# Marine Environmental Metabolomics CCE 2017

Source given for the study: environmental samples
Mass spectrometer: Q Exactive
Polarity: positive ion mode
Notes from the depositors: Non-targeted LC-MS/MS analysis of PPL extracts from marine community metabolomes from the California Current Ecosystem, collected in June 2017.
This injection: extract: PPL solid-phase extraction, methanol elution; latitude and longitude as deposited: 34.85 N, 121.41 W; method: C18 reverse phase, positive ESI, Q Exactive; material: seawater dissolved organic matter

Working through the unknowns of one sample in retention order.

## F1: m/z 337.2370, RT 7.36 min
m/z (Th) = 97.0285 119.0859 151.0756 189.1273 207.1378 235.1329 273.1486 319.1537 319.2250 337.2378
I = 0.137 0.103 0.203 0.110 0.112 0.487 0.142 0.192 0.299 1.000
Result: Low-mass fragments fit 151.0756 C9H11O2+, 119.0859 C9H11+, 97.0285 C5H5O2+. No confident formula. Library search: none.

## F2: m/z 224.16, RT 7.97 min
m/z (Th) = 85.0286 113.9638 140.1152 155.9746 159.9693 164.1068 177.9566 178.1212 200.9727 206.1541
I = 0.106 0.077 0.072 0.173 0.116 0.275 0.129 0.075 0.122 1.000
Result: No confident formula. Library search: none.

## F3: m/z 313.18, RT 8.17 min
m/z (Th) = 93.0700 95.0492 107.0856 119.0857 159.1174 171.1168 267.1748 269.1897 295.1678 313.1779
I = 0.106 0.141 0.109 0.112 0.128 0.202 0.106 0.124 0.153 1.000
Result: Low-mass fragments fit 171.1168 C13H15+, 159.1174 C12H15+, 119.0857 C9H11+, 107.0856 C8H11+, 95.0492 C6H7O+, 93.0700 C7H9+. No confident formula. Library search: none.

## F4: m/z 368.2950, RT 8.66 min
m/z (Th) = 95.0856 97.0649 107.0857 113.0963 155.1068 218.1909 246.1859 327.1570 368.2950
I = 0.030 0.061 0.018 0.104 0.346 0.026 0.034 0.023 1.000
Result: Low-mass fragments fit 155.1068 C9H15O2+, 113.0963 C7H13O+, 107.0857 C8H11+, 97.0649 C6H9O+, 95.0856 C7H11+. No confident formula. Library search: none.

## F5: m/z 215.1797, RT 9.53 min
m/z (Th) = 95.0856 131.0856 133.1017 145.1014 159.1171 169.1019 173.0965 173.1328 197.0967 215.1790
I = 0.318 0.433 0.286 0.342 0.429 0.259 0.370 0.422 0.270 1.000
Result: Low-mass fragments fit 173.1328 C13H17+, 159.1171 C12H15+, 131.0856 C10H11+, 95.0856 C7H11+. No confident formula. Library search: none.

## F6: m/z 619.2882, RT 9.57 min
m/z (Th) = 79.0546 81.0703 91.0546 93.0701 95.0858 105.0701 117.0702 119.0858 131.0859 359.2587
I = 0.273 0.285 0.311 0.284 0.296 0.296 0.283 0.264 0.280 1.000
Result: Low-mass fragments fit 131.0859 C10H11+, 119.0858 C9H11+, 117.0702 C9H9+, 105.0701 C8H9+, 95.0858 C7H11+, 93.0701 C7H9+, 91.0546 C7H7+, 81.0703 C6H9+, 79.0546 C6H7+. No confident formula. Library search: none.

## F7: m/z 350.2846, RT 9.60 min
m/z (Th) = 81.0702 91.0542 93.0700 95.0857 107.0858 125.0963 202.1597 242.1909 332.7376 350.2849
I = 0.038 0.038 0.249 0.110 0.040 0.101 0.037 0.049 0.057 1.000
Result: Low-mass fragments fit 125.0963 C8H13O+, 107.0858 C8H11+, 95.0857 C7H11+, 93.0700 C7H9+, 91.0542 C7H7+, 81.0702 C6H9+. No confident formula. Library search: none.

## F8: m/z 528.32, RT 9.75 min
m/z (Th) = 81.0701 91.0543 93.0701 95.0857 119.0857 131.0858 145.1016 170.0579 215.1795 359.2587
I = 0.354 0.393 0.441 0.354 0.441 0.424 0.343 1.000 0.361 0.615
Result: Low-mass fragments fit 131.0858 C10H11+, 119.0857 C9H11+, 95.0857 C7H11+, 93.0701 C7H9+, 91.0543 C7H7+, 81.0701 C6H9+. No confident formula. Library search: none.

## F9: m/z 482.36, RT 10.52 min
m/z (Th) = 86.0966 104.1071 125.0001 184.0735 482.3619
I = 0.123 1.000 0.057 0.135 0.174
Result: Low-mass fragments fit 104.1071 C5H14NO+, 86.0966 C5H12N+. No confident formula. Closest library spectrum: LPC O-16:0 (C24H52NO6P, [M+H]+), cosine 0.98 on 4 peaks; too weak to name it.

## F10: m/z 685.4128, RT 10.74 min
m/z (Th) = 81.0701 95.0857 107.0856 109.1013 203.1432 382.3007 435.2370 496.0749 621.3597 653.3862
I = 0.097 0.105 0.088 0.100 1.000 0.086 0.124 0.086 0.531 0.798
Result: Low-mass fragments fit 109.1013 C8H13+, 107.0856 C8H11+, 95.0857 C7H11+, 81.0701 C6H9+. No confident formula. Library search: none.

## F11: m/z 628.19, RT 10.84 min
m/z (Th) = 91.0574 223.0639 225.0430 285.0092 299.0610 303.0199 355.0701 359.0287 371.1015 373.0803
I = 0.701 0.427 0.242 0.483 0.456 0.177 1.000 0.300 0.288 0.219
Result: Reads as siloxane background ion.

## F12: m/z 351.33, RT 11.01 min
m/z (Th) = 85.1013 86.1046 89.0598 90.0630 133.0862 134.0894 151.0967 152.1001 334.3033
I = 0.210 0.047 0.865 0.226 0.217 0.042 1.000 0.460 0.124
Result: C19H44NO4+; most likely C19H40O4 as [M+NH4]+. No structure assigned. What was isolated is the M+1 isotope of that ion.

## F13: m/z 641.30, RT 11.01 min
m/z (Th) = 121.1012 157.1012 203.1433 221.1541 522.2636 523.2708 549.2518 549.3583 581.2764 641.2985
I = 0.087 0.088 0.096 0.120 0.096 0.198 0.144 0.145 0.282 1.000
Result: Low-mass fragments fit 121.1012 C9H13+. No confident formula. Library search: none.

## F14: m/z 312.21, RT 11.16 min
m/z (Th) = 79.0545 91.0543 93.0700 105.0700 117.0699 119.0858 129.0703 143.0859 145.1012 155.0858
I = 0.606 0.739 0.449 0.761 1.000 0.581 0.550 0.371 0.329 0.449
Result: Low-mass fragments fit 119.0858 C9H11+, 105.0700 C8H9+, 93.0700 C7H9+, 91.0543 C7H7+, 79.0545 C6H7+. No confident formula. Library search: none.

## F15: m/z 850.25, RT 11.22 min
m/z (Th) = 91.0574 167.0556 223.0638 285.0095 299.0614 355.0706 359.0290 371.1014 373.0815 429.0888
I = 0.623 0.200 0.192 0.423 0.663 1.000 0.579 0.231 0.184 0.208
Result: Reads as siloxane background ion.
